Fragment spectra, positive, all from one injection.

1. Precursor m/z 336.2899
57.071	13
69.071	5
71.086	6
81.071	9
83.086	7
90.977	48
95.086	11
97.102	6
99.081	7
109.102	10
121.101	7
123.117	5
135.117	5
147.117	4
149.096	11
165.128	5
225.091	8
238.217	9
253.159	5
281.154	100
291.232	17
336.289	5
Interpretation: Tentative composition C21H38NO2+. This scan alone may not settle the call. Much of the strong signal is not assigned to this ion. Observed at 247 s.

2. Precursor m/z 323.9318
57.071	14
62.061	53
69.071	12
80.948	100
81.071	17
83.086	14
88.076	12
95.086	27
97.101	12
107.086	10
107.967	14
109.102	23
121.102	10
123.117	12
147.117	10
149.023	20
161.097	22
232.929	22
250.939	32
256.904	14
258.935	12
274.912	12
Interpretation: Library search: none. No confident formula. Low-mass fragments fit 109.102 C8H13+, 95.086 C7H11+, 62.061 C2H8NO+. Observed at 248 s.

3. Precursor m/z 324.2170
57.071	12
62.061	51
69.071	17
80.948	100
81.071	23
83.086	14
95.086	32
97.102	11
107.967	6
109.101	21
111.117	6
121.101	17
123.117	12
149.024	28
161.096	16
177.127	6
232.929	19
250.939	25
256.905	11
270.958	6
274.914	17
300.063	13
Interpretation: Tentative composition C18H30NO4+. This scan alone may not settle the call. (p = 0.66). Observed at 247 s.

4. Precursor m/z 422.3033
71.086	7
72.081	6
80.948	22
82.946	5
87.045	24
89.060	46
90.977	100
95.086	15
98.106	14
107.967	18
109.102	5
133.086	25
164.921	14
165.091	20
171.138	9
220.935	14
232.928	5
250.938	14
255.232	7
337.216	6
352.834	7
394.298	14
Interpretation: The ion is C23H45KNO3+. Another ion of the same compound would help confirm this. Much of the strong signal is not assigned to this ion. Observed at 246 s.

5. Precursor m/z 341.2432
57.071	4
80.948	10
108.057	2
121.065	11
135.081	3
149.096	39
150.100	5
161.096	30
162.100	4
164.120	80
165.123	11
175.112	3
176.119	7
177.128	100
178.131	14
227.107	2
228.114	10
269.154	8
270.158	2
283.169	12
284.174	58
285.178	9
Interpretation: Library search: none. Formula candidates: C18H33N2O4+ (62% of fragment height). Top candidate: [M+H]+ of C18H32N2O4. Low-mass fragments fit 121.065 C8H9O+. Observed at 247 s.

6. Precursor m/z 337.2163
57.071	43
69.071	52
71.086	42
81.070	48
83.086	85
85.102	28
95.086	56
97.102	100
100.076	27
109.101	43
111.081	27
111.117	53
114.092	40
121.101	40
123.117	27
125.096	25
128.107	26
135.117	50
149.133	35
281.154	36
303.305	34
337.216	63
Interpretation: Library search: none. No confident formula. Precursor loses C4H8 to 281.154. Low-mass fragments fit 97.102 C7H13+, 95.086 C7H11+, 83.086 C6H11+. Observed at 246 s.

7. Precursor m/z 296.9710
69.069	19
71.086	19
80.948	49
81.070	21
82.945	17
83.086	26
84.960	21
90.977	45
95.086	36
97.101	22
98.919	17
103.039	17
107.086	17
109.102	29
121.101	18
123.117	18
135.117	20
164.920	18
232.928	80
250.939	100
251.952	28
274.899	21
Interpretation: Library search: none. No confident formula. Low-mass fragments fit 95.086 C7H11+, 83.086 C6H11+, 81.070 C6H9+. Observed at 247 s.

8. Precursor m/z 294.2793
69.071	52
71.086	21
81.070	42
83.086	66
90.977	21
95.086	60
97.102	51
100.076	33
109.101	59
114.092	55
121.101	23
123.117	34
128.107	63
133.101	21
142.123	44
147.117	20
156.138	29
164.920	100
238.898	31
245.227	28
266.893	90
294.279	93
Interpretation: The ion is C19H36NO+. Class: Fatty Acyls. This scan alone may not settle the call. (p = 0.94). Observed at 246 s.

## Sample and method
Sample origin: Mus musculus
Mass spectrometer: Q Exactive Plus
This injection: strain: Neuro-2a; dose: 0; material: cells; treatment: untreated control
Dataset: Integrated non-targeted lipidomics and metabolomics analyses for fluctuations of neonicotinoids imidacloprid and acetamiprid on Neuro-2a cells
